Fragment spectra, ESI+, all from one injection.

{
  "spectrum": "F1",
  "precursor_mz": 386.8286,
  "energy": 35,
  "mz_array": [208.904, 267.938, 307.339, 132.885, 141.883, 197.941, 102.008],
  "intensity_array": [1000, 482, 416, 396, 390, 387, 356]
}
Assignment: Likely inorganic or metal-containing ion. Estimated probability 0.65. RT 12.7 min.

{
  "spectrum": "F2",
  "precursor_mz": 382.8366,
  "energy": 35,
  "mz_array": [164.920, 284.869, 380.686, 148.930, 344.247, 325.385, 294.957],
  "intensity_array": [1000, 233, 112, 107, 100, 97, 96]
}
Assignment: Likely inorganic or metal-containing ion. This scan alone may not settle the call. Estimated probability 0.78. RT 12.7 min.

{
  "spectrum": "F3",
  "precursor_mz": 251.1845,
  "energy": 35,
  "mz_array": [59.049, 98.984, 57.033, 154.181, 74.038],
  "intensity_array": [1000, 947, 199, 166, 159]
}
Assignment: [M+H]+ of C12H26O5; best candidate, uncertain: Tetrapropylene glycol, CC(O)COC(C)COC(C)COC(C)CO. Much of the strong signal is not assigned to this ion. RT 12.7 min.

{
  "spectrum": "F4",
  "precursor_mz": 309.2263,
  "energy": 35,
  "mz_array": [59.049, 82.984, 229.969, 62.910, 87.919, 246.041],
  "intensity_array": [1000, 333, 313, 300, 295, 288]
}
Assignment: Ion formula probably C15H33O6+. This scan alone may not settle the call. Much of the strong signal is not assigned to this ion. RT 12.7 min.

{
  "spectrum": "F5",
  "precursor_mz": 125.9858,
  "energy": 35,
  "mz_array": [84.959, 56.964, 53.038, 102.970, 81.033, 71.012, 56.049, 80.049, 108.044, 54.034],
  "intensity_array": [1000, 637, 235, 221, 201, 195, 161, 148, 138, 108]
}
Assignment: Reads as calcium adduct ion (CaC3H4NO2+). Estimated probability 0.60. The spectrum may be mixed. RT 12.7 min.

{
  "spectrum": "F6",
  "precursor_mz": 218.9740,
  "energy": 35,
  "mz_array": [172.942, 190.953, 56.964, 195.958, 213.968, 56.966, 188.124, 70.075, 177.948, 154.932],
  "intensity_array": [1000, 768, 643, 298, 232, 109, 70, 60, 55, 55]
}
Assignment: Likely inorganic or metal-containing ion. Estimated probability 0.80. RT 12.7 min.

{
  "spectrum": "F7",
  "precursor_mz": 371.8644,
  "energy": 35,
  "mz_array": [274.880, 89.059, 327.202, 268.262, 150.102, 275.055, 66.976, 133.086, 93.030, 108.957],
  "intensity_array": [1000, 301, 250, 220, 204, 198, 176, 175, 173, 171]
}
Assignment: Not annotated. RT 12.7 min.

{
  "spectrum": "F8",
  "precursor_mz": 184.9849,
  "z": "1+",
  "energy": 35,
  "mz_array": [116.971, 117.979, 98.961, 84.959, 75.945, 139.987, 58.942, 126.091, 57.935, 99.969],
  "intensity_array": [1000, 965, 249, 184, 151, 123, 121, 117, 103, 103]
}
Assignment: Likely inorganic or metal-containing ion. Estimated probability 0.80. RT 12.7 min.

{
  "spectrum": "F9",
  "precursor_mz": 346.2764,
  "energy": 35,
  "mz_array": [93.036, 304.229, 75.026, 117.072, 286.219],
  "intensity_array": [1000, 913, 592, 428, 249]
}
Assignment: Losses from the precursor: C3H6 to 304.229. Candidate ion formulas, none certain: C19H40NO2S+ (87% of fragment height). RT 12.7 min.

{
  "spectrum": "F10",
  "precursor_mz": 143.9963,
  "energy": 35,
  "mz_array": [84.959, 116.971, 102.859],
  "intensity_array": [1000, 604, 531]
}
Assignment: Likely inorganic or metal-containing ion. This scan alone may not settle the call. Estimated probability 0.78. RT 12.7 min.

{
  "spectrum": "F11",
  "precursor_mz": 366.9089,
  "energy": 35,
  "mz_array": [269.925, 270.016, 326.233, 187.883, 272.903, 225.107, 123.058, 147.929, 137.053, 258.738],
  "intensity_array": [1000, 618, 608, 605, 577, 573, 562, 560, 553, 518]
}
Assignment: Likely inorganic or metal-containing ion. This scan alone may not settle the call. Estimated probability 0.76. The spectrum may be mixed. RT 12.7 min.

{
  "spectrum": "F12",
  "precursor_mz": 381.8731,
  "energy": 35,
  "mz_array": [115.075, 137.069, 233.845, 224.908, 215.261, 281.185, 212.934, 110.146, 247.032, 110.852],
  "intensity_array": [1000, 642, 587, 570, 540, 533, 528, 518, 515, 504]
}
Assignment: Likely inorganic or metal-containing ion. This scan alone may not settle the call. Estimated probability 0.78. RT 12.7 min.

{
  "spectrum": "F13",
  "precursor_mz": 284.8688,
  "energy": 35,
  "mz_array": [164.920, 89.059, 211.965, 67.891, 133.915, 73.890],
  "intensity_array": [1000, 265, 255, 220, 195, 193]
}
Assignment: Likely inorganic or metal-containing ion. Estimated probability 0.65. RT 12.8 min.

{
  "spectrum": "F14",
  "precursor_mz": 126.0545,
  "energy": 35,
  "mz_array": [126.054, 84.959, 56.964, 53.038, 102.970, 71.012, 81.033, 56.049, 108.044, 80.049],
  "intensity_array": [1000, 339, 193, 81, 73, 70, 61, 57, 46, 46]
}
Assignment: Ion C6H8NO2+, likely [M+H]+ of C6H7NO2; structure open. RT 12.8 min.

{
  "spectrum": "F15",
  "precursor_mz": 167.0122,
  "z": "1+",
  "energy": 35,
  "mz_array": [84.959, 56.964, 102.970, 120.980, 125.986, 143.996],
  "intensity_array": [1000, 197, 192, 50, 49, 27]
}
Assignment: Likely inorganic or metal-containing ion. Estimated probability 0.80. RT 12.8 min.

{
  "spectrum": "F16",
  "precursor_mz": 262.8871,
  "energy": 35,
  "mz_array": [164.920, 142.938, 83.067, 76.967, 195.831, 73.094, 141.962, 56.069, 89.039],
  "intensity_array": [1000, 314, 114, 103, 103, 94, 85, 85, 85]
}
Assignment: Likely inorganic or metal-containing ion. Estimated probability 0.65. RT 12.8 min.

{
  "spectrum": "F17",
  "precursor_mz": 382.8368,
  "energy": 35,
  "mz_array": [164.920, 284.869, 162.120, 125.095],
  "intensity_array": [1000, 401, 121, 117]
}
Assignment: Likely inorganic or metal-containing ion. Estimated probability 0.65. RT 12.8 min.

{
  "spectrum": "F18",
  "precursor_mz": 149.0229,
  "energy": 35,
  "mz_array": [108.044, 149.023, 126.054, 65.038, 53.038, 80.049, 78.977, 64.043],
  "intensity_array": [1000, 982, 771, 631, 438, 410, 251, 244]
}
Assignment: Ion formula probably C8H5O3+. This scan alone may not settle the call. Much of the strong signal is not assigned to this ion. The spectrum may be mixed. RT 12.8 min.

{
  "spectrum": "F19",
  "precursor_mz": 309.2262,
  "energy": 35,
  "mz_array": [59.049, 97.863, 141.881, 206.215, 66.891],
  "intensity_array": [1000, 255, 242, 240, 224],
  "ion": ["C3H7O+", "", "", "", ""]
}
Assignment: [M+H]+ of C15H32O6, probably PPG (5), CC(O)COC(C)COC(C)COC(C)COC(C)CO. This scan alone may not settle the call. Estimated probability 0.76. RT 12.8 min.
Candidates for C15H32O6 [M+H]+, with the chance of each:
- PPG (5), CC(O)COC(C)COC(C)COC(C)COC(C)CO: 76%
- CC(O)COC(C)COCC(C)OCC(C)OCC(C)O: 5%
- something else: 19%

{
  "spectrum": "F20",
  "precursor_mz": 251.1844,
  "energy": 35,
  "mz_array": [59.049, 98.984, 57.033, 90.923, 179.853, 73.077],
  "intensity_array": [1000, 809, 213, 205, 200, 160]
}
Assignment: Ion C12H27O5+, likely [M+H]+ of C12H26O5; structure open. Much of the strong signal is not assigned to this ion. RT 12.8 min.

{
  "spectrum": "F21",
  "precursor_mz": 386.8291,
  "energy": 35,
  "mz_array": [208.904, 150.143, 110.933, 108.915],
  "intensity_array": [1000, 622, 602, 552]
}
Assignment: Likely inorganic or metal-containing ion. Estimated probability 0.65. RT 12.8 min.

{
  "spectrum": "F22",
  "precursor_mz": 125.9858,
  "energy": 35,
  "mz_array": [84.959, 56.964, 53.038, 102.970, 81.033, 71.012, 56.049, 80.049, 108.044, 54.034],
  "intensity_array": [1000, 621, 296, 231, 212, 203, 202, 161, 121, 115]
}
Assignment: Reads as calcium adduct ion (CaC3H4NO2+). Estimated probability 0.60. The spectrum may be mixed. RT 12.8 min.

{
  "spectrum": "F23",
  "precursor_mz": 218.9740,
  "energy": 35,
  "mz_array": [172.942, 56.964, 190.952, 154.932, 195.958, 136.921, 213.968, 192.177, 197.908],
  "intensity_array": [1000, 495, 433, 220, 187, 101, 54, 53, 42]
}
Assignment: Likely inorganic or metal-containing ion. Estimated probability 0.80. RT 12.8 min.

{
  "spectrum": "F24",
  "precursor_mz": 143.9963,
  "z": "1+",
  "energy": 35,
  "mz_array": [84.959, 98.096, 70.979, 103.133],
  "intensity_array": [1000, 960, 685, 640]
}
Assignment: Likely inorganic or metal-containing ion. This scan alone may not settle the call. Estimated probability 0.78. RT 12.8 min.

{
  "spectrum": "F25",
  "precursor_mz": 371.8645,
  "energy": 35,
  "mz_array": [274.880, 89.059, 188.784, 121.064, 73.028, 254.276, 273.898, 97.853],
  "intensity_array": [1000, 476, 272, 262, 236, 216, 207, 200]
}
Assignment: No annotation. The spectrum may be mixed. RT 12.8 min.

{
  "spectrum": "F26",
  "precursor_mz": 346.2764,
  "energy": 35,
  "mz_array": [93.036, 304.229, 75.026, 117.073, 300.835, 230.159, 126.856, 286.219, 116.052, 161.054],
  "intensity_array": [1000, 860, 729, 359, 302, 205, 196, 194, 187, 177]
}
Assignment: Losses from the precursor: C3H6 to 304.229. Candidate ion formulas, none certain: C19H40NO2S+ (52% of fragment height). RT 12.8 min.

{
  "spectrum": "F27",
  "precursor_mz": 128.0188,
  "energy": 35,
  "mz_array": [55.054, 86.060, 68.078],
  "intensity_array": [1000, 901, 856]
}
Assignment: Reads as magnesium adduct ion (MgC3H6NO3+). This scan alone may not settle the call. Estimated probability 0.76. RT 12.8 min.

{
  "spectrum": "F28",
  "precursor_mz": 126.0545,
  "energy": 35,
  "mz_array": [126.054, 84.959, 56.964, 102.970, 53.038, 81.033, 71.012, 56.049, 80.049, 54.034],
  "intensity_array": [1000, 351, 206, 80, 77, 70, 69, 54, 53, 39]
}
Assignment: Ion C6H8NO2+, likely [M+H]+ of C6H7NO2; structure open. RT 12.8 min.

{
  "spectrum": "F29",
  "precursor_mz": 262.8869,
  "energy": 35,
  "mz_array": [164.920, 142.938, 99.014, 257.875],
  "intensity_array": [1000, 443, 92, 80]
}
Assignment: Likely inorganic or metal-containing ion. Estimated probability 0.65. RT 12.8 min.

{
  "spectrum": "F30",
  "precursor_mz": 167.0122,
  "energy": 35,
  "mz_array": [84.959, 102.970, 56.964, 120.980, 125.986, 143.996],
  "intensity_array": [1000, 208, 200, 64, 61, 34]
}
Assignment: Likely inorganic or metal-containing ion. Estimated probability 0.80. RT 12.8 min.

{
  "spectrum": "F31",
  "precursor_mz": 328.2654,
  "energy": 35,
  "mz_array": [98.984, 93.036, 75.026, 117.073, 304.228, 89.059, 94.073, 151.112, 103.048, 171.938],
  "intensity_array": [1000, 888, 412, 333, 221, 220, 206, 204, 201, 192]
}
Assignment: No annotation. RT 12.8 min.

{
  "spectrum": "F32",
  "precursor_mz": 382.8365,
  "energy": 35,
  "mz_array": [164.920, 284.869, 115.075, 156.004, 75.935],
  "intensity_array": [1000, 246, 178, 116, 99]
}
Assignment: Likely inorganic or metal-containing ion. This scan alone may not settle the call. Estimated probability 0.78. RT 12.8 min.

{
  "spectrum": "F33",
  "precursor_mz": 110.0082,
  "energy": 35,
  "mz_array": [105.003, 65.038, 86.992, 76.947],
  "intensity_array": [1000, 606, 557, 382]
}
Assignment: Reads as magnesium adduct ion (MgC3H4NO2+). This scan alone may not settle the call. Estimated probability 0.94. RT 12.8 min.

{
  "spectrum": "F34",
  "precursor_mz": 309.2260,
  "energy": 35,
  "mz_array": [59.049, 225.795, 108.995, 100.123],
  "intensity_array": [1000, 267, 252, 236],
  "ion": ["C3H7O+", "", "", ""]
}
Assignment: [M+H]+ of C15H32O6; best candidate, uncertain: PPG (5), CC(O)COC(C)COC(C)COC(C)COC(C)CO. Estimated probability 0.51. RT 12.8 min.
Candidates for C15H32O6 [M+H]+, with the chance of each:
- PPG (5), CC(O)COC(C)COC(C)COC(C)COC(C)CO: 51%
- something else: 49%

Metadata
Source: Homo sapiens
Mass spectrometer: Obitrap ID-X Tribrid
Clinical group: deceased body donor
Decomposition stage: Fresh
Material: tibial bone
Time: 2-10 days (fresh, pre-placement)
Method: HILIC, positive ESI, metabolomics
Dataset: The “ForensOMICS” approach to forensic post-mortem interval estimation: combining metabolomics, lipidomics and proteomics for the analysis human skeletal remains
